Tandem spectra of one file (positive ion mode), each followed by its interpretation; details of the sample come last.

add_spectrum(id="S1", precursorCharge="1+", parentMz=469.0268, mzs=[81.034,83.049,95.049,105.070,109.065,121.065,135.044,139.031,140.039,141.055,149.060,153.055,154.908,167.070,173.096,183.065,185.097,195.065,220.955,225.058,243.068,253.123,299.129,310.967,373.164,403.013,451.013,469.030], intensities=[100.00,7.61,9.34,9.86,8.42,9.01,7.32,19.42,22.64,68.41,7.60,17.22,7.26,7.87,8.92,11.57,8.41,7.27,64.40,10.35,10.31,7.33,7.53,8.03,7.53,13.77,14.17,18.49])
By mass alone: 167.070 C9H11O3+, 153.055 C8H9O3+, 141.055 C7H9O3+, 121.065 C8H9O+, 109.065 C7H9O+, 105.070 C8H9+, 95.049 C6H7O+, 83.049 C5H7O+, 81.034 C5H5O+. Retention time: 6.6 min.

add_spectrum(id="S2", parentMz=335.1492, mzs=[119.086,133.101,145.101,159.081,159.117,169.101,171.117,173.096,185.133,187.112,211.112,215.107,229.123,243.100,243.138,257.116,257.155,271.134,271.169,275.129,289.144,289.180,299.128,299.165,303.131,317.138,317.176,335.149], intensities=[24.52,22.53,25.95,23.86,23.00,23.32,24.27,27.61,23.24,29.20,23.06,40.04,48.58,24.98,38.50,33.89,32.42,38.35,32.25,41.55,41.50,23.46,22.71,34.57,29.42,47.36,62.45,100.00], ion=["C9H11+","C10H13+","C11H13+","C11H11O+","C12H15+","C13H13+","C13H15+","C12H13O+","C14H17+","C13H15O+","C15H15O+","C14H15O2+","C15H17O2+","","C16H19O2+ loss of C2H4O4","","C17H21O2+ loss of CH2O4","C17H19O3+ loss of CH2O2 + H2O","","C16H19O4+ loss of C2H4O2","C17H21O4+ loss of CH2O2","","C18H19O4+ loss of 2 H2O","","","C18H21O5+ loss of H2O","","C18H23O6+ precursor"])
The ion is C18H23O6+. Retention time: 6.7 min.

add_spectrum(id="S3", parentMz=407.1702, mzs=[93.070,109.065,119.086,157.101,211.112,213.128,215.107,225.128,227.107,237.128,241.123,255.138,269.118,283.134,283.170,287.129,297.148,301.144,329.138,329.176,343.155,347.149,371.189,375.145,389.153,389.205,389.280,407.172], intensities=[25.04,29.59,25.82,23.20,24.90,24.12,23.07,23.59,23.25,24.41,31.86,36.91,31.25,36.99,27.25,23.93,27.03,36.99,42.30,29.11,23.48,24.75,24.95,35.10,35.03,30.32,45.42,100.00], ion=["C7H9+","C7H9O+","C9H11+","C12H13+","C15H15O+","C15H17O+","C14H15O2+","C16H17O+","C15H15O2+","C17H17O+","C16H17O2+","C17H19O2+","","C18H19O3+","C19H23O2+","C17H19O4+","C19H21O3+","C18H21O4+","C19H21O5+ loss of C2H6O3","","","C19H23O6+ loss of C2H4O2","","C20H23O7+ loss of CH4O","","","","C21H27O8+ precursor"])
Likely formula C21H26O8 ([M+H]+, ion C21H27O8+). Retention time: 6.7 min.

add_spectrum(id="S4", parentMz=393.1913, mzs=[109.065,161.096,171.117,173.096,183.117,199.111,213.128,227.107,227.144,241.124,255.102,255.138,269.120,269.153,287.128,297.149,301.144,315.123,315.160,329.175,333.137,333.168,343.155,347.150,357.170,375.137,375.184,393.192], intensities=[36.61,35.36,46.61,41.38,37.92,51.95,41.36,49.03,39.19,41.97,34.89,58.64,41.08,58.01,54.87,56.19,39.75,54.75,71.23,57.84,40.32,42.67,41.59,36.21,61.61,51.65,98.90,100.00], ion=["C7H9O+","C11H13O+","C13H15+","C12H13O+","C14H15+","C14H15O+","C15H17O+","C15H15O2+","C16H19O+","","","C17H19O2+","","C18H21O2+","C17H19O4+","C19H21O3+ loss of C2H8O4","C18H21O4+ loss of C3H8O3","C18H19O5+ loss of C3H10O2","C19H23O4+ loss of C2H6O3","C20H25O4+ loss of CH2O2 + H2O","","","C20H23O5+ loss of CH6O2","","C21H25O5+ loss of 2 H2O","","","C21H29O7+ precursor"])
Tentative composition C21H29O7+. Retention time: 6.7 min.
Possible structures for C21H28O7 [M+H]+ (probability): COC1=C(C)C2CC(=O)OC3C(O)C4C(C)CC(O)C(=O)C4(C)C(C1=O)C23C, p=16%; Nothospondin, COC1=C(C)C2CC(=O)OC3CC4C(C)C(O)C(O)C(=O)C4(C)C(C1=O)C32C, p=7%; not listed, p=77%

add_spectrum(id="S5", parentMz=407.1702, mzs=[109.065,123.081,157.101,161.097,171.117,173.096,225.128,229.122,241.123,255.139,269.120,269.153,283.133,297.149,301.145,311.129,311.165,315.160,329.139,329.176,343.154,343.191,357.133,375.143,389.156,389.199,389.280,407.169], intensities=[13.57,12.71,14.01,12.69,12.79,13.41,13.28,12.46,14.34,13.32,14.45,14.81,15.11,12.26,13.34,16.83,16.16,13.87,22.15,13.81,14.82,12.06,14.95,17.10,23.18,13.33,100.00,64.57], ion=["C7H9O+","C8H11O+","C12H13+","C11H13O+","C13H15+","C12H13O+","C16H17O+","C15H17O2+","C16H17O2+","C17H19O2+","","C18H21O2+","C18H19O3+","C19H21O3+","","C19H19O4+ loss of C2H8O4","C20H23O3+ loss of CH4O5","","C19H21O5+ loss of C2H6O3","C20H25O4+ loss of CH2O4","C20H23O5+ loss of CH2O2 + H2O","","C20H21O6+ loss of CH6O2","C20H23O7+ loss of CH4O","","","","C21H27O8+ precursor"])
Likely formula C21H26O8 ([M+H]+, ion C21H27O8+). Retention time: 6.8 min.

add_spectrum(id="S6", parentMz=377.1597, mzs=[119.086,157.101,159.080,173.096,183.117,197.098,211.112,215.108,225.128,257.118,257.155,267.138,271.134,281.120,281.152,285.115,285.146,299.128,299.164,313.143,313.180,317.139,331.154,341.175,345.134,359.147,359.188,377.159], intensities=[20.95,21.39,20.86,21.23,22.53,22.27,25.27,25.68,26.81,25.98,20.76,21.35,31.35,21.59,20.83,25.59,25.39,29.69,27.10,26.83,29.10,25.24,29.22,23.41,27.03,35.52,39.67,100.00], ion=["C9H11+","C12H13+","C11H11O+","C12H13O+","C14H15+","","C15H15O+","C14H15O2+","C16H17O+","C16H17O3+","C17H21O2+","C18H19O2+","C17H19O3+","","","","","C18H19O4+ loss of C2H6O3","C19H23O3+ loss of CH2O4","C19H21O4+ loss of CH2O2 + H2O","","C18H21O5+ loss of C2H4O2","C19H23O5+ loss of CH2O2","","C19H21O6+ loss of CH4O","","","C20H25O7+ precursor"])
The ion is C20H25O7+. Retention time: 6.8 min.

add_spectrum(id="S7", precursorCharge="1+", parentMz=321.1698, mzs=[93.070,107.086,109.065,135.080,145.101,157.102,159.081,159.117,173.096,173.133,187.076,187.112,201.091,201.127,215.107,215.144,229.123,243.100,243.138,257.154,261.113,261.148,275.129,275.164,285.149,303.125,303.160,321.170], intensities=[26.07,32.37,24.90,26.22,34.11,35.79,31.52,31.69,40.26,24.54,25.49,45.02,36.21,38.09,49.78,35.96,32.54,34.01,48.97,41.65,42.60,44.36,24.82,54.30,40.11,30.76,70.51,100.00], ion=["C7H9+","C8H11+","C7H9O+","C9H11O+","C11H13+","C12H13+","C11H11O+","C12H15+","C12H13O+","C13H17+","C12H11O2+","C13H15O+","C13H13O2+","C14H17O+","C14H15O2+","C15H19O+","C15H17O2+ loss of C3H8O3","","C16H19O2+ loss of C2H6O3","C17H21O2+ loss of CH2O2 + H2O","C15H17O4+ loss of C3H8O","C16H21O3+ loss of C2H4O2","C16H19O4+ loss of C2H6O","C17H23O3+ loss of CH2O2","C18H21O3+ loss of 2 H2O","","C18H23O4+ loss of H2O","C18H25O5+ precursor"])
Likely formula C18H24O5 ([M+H]+, ion C18H25O5+). Retention time: 6.8 min.

add_spectrum(id="S8", parentMz=407.1703, mzs=[109.065,157.101,159.081,175.076,187.111,199.111,211.113,227.107,241.122,255.138,269.118,283.134,287.128,297.149,301.143,311.128,311.164,315.126,329.139,329.175,343.156,347.148,361.166,371.187,389.155,389.201,389.275,407.170], intensities=[20.65,21.01,19.56,20.10,21.23,22.16,22.27,21.70,23.18,23.02,20.02,30.59,23.91,20.07,19.63,24.02,22.99,20.39,29.61,22.24,22.34,20.61,19.93,22.88,27.66,25.98,20.91,100.00], ion=["C7H9O+","C12H13+","C11H11O+","C11H11O2+","C13H15O+","C14H15O+","C15H15O+","C15H15O2+","C16H17O2+","C17H19O2+","C17H17O3+","","C17H19O4+","C19H21O3+","C18H21O4+","C19H19O4+ loss of C2H8O4","C20H23O3+ loss of CH4O5","","C19H21O5+ loss of C2H6O3","C20H25O4+ loss of CH2O4","","C19H23O6+ loss of C2H4O2","C20H25O6+ loss of CH2O2","","","","","C21H27O8+ precursor"])
Likely formula C21H26O8 ([M+H]+, ion C21H27O8+). Retention time: 6.9 min.

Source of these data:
Source given for the study: environmental samples
Acquired on: Q Exactive
Study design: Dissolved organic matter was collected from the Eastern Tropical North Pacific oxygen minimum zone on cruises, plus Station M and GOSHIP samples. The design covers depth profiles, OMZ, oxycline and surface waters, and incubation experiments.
Extract: solid phase extraction (PPL), methanol
Material: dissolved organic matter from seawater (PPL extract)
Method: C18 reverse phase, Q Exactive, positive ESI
Project: Lab ETNP 2017 and 2018
Accession: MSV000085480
